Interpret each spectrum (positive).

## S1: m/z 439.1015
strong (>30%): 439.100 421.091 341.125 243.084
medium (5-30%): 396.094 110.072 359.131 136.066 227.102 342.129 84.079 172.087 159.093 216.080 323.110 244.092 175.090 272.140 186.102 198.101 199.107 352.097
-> Ion formula C17H20N4O8P+; adduct and structure open. It comes off at 177 s.

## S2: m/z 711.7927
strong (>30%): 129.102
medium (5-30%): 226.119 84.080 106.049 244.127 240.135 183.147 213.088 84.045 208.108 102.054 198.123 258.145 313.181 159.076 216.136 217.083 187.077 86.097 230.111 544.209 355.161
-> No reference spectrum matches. No formula scored well. Small ions: 129.102 C6H13N2O+, 106.049 C3H8NO3+, 84.080 C5H10N+, 84.045 C4H6NO+. Commonly read as 84.080 (lysine or pipecolate immonium), though other structures fit. It comes off at 219 s.

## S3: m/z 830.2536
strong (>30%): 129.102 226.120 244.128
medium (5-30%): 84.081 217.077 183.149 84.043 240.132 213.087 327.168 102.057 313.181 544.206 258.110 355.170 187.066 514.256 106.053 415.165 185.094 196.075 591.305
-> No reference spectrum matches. No formula scored well. Small ions: 129.102 C6H13N2O+, 84.043 C4H6NO+. It comes off at 220 s.

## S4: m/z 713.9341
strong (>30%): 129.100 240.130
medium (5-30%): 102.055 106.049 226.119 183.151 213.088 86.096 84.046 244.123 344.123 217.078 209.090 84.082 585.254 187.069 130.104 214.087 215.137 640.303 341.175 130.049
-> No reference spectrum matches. No formula scored well. Small ions: 130.049 C5H8NO3+, 106.049 C3H8NO3+, 102.055 C4H8NO2+, 86.096 C5H12N+. It comes off at 224 s.

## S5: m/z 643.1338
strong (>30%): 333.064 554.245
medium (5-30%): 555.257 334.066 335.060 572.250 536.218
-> Ion formula probably C24H28N8NaO8S2+. Estimated probability 0.79. It comes off at 257 s.

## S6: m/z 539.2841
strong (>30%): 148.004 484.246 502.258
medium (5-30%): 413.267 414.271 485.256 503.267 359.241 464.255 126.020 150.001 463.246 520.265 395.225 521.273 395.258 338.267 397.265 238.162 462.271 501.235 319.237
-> Ion formula probably C26H45NNaO7S+. The selected precursor is its M+1 isotope peak. Estimated probability 0.73. It comes off at 278 s.

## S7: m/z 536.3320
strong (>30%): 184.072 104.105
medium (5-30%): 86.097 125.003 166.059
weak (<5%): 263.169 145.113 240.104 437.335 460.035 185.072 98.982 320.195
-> Likely the lipid PC 18:1 (C26H50NO8P, [M+H]+). A better scan would help confirm this. Estimated probability 0.81. It comes off at 325 s.
Annotated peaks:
  437.335 = C23H50O5P+ (loss of C3HNO3)
  86.097 = C5H12N+

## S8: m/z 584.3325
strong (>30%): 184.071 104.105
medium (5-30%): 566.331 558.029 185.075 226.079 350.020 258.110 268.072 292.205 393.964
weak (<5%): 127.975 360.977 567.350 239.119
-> Ion formula probably C28H52NNaO8P+. This ion alone may not settle the call. Estimated probability 0.82. It comes off at 338 s.
Annotated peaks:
  292.205 = C21H26N+

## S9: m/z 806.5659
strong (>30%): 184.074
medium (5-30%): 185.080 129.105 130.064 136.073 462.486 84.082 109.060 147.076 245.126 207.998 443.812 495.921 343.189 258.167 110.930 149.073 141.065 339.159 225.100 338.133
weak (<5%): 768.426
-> Ion C46H81NO8P+, likely [M+H]+ of C46H80NO8P; structure open. Class: Glycerophospholipids. Estimated probability 0.76. It comes off at 358 s.
Annotated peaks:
  343.189 = C21H27O4+
  339.159 = C21H23O4+
  130.064 = C9H8N+

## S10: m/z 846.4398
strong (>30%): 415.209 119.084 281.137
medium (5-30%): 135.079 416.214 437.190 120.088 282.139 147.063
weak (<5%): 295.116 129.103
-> Ion formula probably C48H64NO12+. This ion alone may not settle the call. Estimated probability 0.76. It comes off at 360 s.
Annotated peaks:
  437.190 = C33H25O+
  415.209 = C24H31O6+
  295.116 = C15H19O6+
  281.137 = C15H21O5+
  135.079 = C9H11O+
  119.084 = C9H11+

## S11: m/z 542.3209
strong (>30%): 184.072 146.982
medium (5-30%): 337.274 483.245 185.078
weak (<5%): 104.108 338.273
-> Ion formula probably C26H50NNaO7P+. Estimated probability 0.87. It comes off at 381 s.
Annotated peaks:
  483.245 = C23H41NaO7P+ (loss of C3H9N)
  337.274 = C21H37O3+
  146.982 = C2H5NaO4P+

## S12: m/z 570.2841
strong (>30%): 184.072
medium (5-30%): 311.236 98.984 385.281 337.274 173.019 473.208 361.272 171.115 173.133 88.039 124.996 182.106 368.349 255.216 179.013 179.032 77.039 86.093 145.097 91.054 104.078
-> A weak lead: LPS 22:6, C28H44NO9P, [M+H]+. A better scan would help confirm this. Estimated probability 0.62. It comes off at 381 s.
Annotated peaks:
  473.208 = C26H34O6P+ (loss of C2H11NO3)
  361.272 = C23H37O3+
  337.274 = C21H37O3+
  311.236 = C22H31O+
  179.032 = C9H7O4+
  171.115 = C13H15+
  98.984 = H4O4P+
  91.054 = C7H7+
  88.039 = C3H6NO2+
  77.039 = C6H5+

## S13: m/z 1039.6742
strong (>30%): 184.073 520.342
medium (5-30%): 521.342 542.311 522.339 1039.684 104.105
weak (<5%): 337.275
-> Ion formula probably C52H101N2O14P2+. A better scan would help confirm this. Much of the strong signal is not assigned to this ion. It comes off at 382 s.

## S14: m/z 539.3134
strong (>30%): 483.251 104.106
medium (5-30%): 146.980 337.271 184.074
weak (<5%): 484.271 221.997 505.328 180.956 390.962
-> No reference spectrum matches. No formula scored well. Losses from the precursor: C4H8 to 483.251. Small ions: 104.106 C5H14NO+. Commonly read as 104.106 (choline), though other structures fit. It comes off at 388 s.

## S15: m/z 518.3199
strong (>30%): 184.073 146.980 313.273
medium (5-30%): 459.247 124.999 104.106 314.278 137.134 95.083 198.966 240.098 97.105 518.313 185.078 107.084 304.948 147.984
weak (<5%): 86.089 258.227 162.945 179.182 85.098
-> Ion formula C24H50NNaO7P+; adduct and structure open. Estimated probability 1.00. It comes off at 395 s.
Annotated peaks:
  518.313 = C24H50NNaO7P+ (precursor)
  459.247 = C21H41NaO7P+ (loss of C3H9N)
  313.273 = C19H37O3+
  146.980 = C2H5NaO4P+
  104.106 = C5H14NO+

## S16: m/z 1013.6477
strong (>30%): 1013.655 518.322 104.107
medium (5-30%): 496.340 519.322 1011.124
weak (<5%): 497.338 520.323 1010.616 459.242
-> Ion formula probably C48H100N2NaO14P2+. Estimated probability 0.74. It comes off at 401 s.
Annotated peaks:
  1013.655 = C48H100N2NaO14P2+ (precursor)
  104.107 = C5H14NO+

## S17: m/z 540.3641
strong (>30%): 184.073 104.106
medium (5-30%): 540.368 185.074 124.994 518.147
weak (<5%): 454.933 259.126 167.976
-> Ion C26H55NO8P+, likely [M+H]+ of C26H54NO8P; structure open. Class: Glycerophospholipids. Estimated probability 0.88. It comes off at 406 s.
Annotated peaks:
  540.368 = C26H55NO8P+ (precursor)
  104.106 = C5H14NO+

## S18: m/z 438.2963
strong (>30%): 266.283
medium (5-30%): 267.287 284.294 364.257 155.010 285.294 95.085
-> A weak lead: LPE O-16:1, C21H44NO6P, [M+H]+. A better scan would help confirm this. Estimated probability 0.64. It comes off at 407 s.
Annotated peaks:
  284.294 = C18H38NO+
  266.283 = C18H36N+
  155.010 = C3H8O5P+
  95.085 = C7H11+

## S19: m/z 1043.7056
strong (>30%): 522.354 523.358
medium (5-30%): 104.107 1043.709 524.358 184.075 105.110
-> Ion formula C52H105N2O14P2+; adduct and structure open. Much of the strong signal is not assigned to this ion. It comes off at 410 s.

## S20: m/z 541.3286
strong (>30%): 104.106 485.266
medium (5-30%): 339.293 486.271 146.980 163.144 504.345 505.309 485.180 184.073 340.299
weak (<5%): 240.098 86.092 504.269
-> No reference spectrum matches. No formula scored well. Losses from the precursor: C4H8 to 485.266. Small ions: 104.106 C5H14NO+. Commonly read as 104.106 (choline), though other structures fit. It comes off at 410 s.

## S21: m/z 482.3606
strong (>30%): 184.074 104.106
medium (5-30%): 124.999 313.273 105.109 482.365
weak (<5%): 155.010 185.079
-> Likely the lipid LPC O-16:0 (C24H52NO6P, [M+H]+). Estimated probability 0.73. It comes off at 411 s.
Annotated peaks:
  313.273 = C19H37O3+
  155.010 = C3H8O5P+
  124.999 = C2H6O4P+
  104.106 = C5H14NO+

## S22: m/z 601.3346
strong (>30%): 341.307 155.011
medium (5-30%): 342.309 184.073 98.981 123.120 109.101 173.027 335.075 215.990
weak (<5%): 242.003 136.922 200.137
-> Ion formula C27H54O12P+; adduct and structure open. A better scan would help confirm this. It comes off at 427 s.

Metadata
Source: Mus musculus
MS platform: maXis
Preparation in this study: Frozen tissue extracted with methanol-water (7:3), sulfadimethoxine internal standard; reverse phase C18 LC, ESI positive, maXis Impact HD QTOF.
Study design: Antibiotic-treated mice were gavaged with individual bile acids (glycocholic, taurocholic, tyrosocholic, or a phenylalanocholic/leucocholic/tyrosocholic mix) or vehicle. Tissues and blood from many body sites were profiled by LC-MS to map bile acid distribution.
Background: antibiotic treated (ampicillin, vancomycin, neomycin, metronidazole)
Treatment: gavage of Taurocholic acid
Extract: methanol-water (7:3)
Health: healthy
Method: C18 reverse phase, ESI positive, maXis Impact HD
Material: esophagus
Data set: Antibiotic Mice All Tissue
